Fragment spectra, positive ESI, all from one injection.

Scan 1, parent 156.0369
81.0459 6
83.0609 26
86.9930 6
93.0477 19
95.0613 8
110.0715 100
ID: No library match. No confident formula. Fragments with one fitting formula: 95.0613 C5H7N2+, 83.0609 C4H7N2+. tR 13 s.

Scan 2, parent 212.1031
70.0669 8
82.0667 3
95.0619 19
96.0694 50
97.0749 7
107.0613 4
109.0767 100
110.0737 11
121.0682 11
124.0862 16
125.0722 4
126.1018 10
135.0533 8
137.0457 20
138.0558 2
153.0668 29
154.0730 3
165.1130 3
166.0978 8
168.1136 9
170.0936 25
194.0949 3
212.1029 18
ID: [M+H]+ of C9H13N3O3, probably N-Acetyl-3-methylhistidine, CC(=O)NC(Cc1cncn1C)C(=O)O. Likely class: Carboxylic acids and derivatives. tR 20 s.
Candidates for C9H13N3O3 [M+H]+, with the chance of each: N-Acetyl-3-methylhistidine, CC(=O)NC(Cc1cncn1C)C(=O)O (0.79) | something else (0.21)
Peak assignments: 107.0613: C6H7N2+ | 109.0767: C6H9N2+ | 153.0668: C7H9N2O2+ | 166.0978: C8H12N3O+ | 168.1136: C8H14N3O+ | 170.0936: C7H12N3O2+ | 212.1029: C9H14N3O3+ (precursor)

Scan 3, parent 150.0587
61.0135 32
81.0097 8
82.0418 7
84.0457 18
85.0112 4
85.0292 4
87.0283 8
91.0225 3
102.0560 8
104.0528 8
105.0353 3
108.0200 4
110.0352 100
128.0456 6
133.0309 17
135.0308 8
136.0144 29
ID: Tentative composition C5H12NO2S+. Much of the strong signal is not assigned to this ion. tR 21 s.

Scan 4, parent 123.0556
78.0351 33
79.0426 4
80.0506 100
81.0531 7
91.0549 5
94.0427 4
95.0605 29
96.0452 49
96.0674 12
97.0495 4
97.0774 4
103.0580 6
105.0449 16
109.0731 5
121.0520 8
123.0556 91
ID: [M+H]+ of C6H6N2O, probably Nicotinamide, NC(=O)c1cccnc1. Likely class: Pyridines and derivatives. tR 21 s.
Candidates for C6H6N2O [M+H]+, with the chance of each: Nicotinamide, NC(=O)c1cccnc1 (0.87) | something else (0.13)
Peak assignments: 78.0351: C5H4N+ | 80.0506: C5H6N+ | 95.0605: C5H7N2+ | 96.0452: C5H6NO+ | 105.0449: C6H5N2+

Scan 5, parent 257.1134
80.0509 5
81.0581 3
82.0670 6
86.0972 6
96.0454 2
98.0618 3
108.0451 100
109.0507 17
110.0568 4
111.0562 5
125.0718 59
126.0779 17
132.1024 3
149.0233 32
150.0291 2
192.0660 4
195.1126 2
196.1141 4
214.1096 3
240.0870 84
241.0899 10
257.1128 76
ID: [M+H]+ of C11H16N2O5; best candidate, uncertain: 1-(beta-Ribofuranosyl)-1,4-dihydronicotinamide, NC(=O)C1=CN(C2OC(CO)C(O)C2O)C=CC1. tR 26 s.
Candidates for C11H16N2O5 [M+H]+, with the chance of each: 1-(beta-Ribofuranosyl)-1,4-dihydronicotinamide, NC(=O)C1=CN(C2OC(CO)C(O)C2O)C=CC1 (0.56) | NC(=O)C1=CN(C2(O)COC(CO)C2O)C=CC1 (0.03) | something else (0.41)
Peak assignments: 86.0972: C5H12N+ | 108.0451: C6H6NO+ | 125.0718: C6H9N2O+ | 149.0233: C8H5O3+ | 240.0870: C11H14NO5+ | 257.1128: C11H17N2O5+ (precursor)

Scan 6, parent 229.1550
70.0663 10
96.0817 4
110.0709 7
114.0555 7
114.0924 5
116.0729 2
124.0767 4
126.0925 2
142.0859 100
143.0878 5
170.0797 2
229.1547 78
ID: Ion formula C11H21N2O3+; adduct and structure open. This scan alone may not settle the call. tR 27 s.

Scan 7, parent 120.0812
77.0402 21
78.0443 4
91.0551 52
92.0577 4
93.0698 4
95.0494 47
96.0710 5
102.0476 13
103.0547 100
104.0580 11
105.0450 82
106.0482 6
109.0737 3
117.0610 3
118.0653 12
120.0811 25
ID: Ion formula C8H10N+; adduct and structure open. May be an in-source fragment. tR 29 s.

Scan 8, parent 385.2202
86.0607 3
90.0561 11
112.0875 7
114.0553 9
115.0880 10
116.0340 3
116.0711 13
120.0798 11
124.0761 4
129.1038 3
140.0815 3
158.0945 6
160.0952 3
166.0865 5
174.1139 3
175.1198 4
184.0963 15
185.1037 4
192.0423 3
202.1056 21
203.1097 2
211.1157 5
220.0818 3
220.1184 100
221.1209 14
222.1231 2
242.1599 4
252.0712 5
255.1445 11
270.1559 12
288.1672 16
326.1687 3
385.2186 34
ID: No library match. No confident formula. Fragments with one fitting formula: 116.0711 C5H10NO2+, 114.0553 C5H8NO2+, 112.0875 C5H10N3+, 90.0561 C3H8NO2+. tR 35 s.

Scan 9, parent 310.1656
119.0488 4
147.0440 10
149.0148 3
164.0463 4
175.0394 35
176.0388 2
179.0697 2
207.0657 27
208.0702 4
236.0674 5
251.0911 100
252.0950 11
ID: Tentative composition C16H24NO5+. The call may need more than this one scan. tR 188 s.

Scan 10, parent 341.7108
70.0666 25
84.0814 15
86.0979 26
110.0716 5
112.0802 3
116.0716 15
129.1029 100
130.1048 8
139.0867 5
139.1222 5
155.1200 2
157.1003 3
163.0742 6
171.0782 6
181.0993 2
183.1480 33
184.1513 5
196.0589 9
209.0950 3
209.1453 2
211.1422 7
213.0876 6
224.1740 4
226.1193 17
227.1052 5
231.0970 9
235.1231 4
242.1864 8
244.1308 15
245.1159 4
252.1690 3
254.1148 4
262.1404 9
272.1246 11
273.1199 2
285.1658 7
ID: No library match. No confident formula. Fragments with one fitting formula: 129.1029 C6H13N2O+, 116.0716 C5H10NO2+, 110.0716 C5H8N3+, 84.0814 C5H10N+. tR 197 s.

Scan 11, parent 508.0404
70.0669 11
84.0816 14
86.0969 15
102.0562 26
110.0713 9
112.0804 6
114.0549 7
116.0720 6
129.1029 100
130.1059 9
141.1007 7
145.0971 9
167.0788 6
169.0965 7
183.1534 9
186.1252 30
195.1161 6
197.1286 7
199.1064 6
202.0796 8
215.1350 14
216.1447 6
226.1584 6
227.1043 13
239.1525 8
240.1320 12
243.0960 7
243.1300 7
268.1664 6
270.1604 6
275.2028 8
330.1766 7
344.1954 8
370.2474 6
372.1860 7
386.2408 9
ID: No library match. No confident formula. Fragments with one fitting formula: 145.0971 C6H13N2O2+, 129.1029 C6H13N2O+, 114.0549 C5H8NO2+, 110.0713 C5H8N3+, 102.0562 C4H8NO2+, 86.0969 C5H12N+, 84.0816 C5H10N+. tR 206 s.

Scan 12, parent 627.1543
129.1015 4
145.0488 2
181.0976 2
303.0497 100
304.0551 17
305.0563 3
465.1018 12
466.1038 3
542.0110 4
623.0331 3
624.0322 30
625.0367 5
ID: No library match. No confident formula. Losses from the precursor: C6H10O5 to 465.1018, C12H20O10 to 303.0497. tR 212 s.

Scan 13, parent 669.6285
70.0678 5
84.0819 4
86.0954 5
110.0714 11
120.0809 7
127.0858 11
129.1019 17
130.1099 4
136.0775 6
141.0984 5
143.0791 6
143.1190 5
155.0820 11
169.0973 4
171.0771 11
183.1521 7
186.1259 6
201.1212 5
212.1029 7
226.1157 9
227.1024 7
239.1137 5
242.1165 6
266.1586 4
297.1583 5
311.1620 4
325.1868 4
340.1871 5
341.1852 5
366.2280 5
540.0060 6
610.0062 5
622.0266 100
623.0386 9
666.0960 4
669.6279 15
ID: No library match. No confident formula. Fragments with one fitting formula: 171.0771 C7H11N2O3+, 120.0809 C8H10N+, 110.0714 C5H8N3+. tR 218 s.

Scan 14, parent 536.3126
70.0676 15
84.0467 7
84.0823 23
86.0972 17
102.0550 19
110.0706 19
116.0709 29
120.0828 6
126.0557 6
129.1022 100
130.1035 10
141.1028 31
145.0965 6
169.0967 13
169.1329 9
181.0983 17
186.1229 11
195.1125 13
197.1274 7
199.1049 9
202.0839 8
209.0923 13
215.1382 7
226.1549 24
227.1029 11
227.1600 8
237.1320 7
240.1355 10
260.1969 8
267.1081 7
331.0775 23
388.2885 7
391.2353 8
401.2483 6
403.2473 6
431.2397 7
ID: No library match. No confident formula. Fragments with one fitting formula: 141.1028 C7H13N2O+, 126.0557 C6H8NO2+, 116.0709 C5H10NO2+, 102.0550 C4H8NO2+, 86.0972 C5H12N+. tR 226 s.

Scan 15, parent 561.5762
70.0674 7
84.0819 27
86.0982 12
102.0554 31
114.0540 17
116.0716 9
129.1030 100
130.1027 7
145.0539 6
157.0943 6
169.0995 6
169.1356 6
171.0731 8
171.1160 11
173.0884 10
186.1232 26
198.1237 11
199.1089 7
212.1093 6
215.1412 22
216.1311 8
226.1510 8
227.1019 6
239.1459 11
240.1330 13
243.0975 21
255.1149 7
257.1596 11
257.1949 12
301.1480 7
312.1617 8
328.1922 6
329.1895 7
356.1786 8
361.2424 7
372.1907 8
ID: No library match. No confident formula. Fragments with one fitting formula: 129.1030 C6H13N2O+, 116.0716 C5H10NO2+, 102.0554 C4H8NO2+, 84.0819 C5H10N+. tR 226 s.

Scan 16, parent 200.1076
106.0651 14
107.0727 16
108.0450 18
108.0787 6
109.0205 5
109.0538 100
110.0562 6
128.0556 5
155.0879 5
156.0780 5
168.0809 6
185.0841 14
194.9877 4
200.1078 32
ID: Ion formula C13H14NO+; adduct and structure open. This scan alone may not settle the call. Much of the strong signal is not assigned to this ion. tR 336 s.

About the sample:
Source given for the study: food metagenome
Instrument: maXis
Preparation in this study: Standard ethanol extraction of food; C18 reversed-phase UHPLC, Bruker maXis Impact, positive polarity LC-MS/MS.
Extract: ethanol
Food item: duck Confit breast, medium rare
Method: C18 RP-UHPLC, positive polarity, maXis Impact
Material: food
Title: GFOP - Food - Plate9 complex
